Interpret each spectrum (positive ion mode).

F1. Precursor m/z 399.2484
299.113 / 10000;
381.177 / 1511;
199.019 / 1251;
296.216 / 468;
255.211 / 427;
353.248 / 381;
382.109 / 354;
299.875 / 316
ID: Best ion formula, uncertain: C18H40O7P+. A better scan would help confirm this. Much of the strong signal is not assigned to this ion. RT = 0.8 min

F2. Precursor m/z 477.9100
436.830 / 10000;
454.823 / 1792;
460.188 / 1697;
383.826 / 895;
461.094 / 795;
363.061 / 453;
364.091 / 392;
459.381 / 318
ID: Likely inorganic or metal-containing ion. A better scan would help confirm this. RT = 6.3 min

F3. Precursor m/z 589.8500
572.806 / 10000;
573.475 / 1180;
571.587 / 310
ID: Likely inorganic or metal-containing ion. RT = 6.6 min

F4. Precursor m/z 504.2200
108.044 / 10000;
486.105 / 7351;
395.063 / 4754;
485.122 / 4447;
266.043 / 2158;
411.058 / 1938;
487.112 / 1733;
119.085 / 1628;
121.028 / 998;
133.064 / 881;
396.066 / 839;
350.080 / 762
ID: Small ions: 119.085 C9H11+, 108.044 C6H6NO+. RT = 8.2 min

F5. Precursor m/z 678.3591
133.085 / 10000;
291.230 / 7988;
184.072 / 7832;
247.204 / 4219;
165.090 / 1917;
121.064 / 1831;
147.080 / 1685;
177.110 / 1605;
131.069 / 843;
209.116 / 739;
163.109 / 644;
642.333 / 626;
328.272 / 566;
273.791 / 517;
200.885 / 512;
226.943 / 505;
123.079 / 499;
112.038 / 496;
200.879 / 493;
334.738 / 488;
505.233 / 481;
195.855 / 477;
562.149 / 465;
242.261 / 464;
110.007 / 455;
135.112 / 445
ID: Small ions: 133.085 C6H13O3+, 121.064 C8H9O+. Commonly read as 133.085 (polyethylene glycol unit), though other structures fit. RT = 10.4 min

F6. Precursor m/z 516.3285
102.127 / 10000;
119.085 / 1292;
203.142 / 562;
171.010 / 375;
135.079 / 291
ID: Small ions: 119.085 C9H11+, 102.127 C6H16N+. RT = 11.1 min

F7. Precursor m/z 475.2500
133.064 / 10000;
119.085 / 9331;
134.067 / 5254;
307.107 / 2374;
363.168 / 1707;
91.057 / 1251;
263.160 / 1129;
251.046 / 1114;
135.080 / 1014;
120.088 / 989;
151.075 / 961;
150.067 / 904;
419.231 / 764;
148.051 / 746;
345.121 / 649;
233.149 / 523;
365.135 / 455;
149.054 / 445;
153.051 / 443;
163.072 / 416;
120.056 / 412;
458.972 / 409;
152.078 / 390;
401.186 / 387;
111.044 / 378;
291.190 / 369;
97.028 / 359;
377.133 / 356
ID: Small ions: 135.080 C9H11O+, 119.085 C9H11+. RT = 11.5 min

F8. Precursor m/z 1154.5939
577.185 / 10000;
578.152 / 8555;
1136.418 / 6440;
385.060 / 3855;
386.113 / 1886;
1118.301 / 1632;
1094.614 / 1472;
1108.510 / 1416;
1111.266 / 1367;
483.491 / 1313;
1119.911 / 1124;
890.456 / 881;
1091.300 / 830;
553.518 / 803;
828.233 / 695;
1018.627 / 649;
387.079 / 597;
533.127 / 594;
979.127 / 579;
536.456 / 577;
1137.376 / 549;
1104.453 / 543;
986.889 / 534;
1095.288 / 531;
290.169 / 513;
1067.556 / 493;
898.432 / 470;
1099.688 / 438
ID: Best ion formula, uncertain: C72H84NO12+. Another ion of the same compound would help confirm this. Much of the strong signal is not assigned to this ion. RT = 13.0 min

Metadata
Organism: Homo sapiens
Mass spectrometer: LTQ Orbitrap Velos
Preparation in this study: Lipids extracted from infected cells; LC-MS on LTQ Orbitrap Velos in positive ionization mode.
Sample: time: 36 h post-infection; material: cells; treatment: mock infection; method: lipidomics, positive ionization, LTQ Orbitrap Velos; dose: MOI 5; strain: 2B4
Title: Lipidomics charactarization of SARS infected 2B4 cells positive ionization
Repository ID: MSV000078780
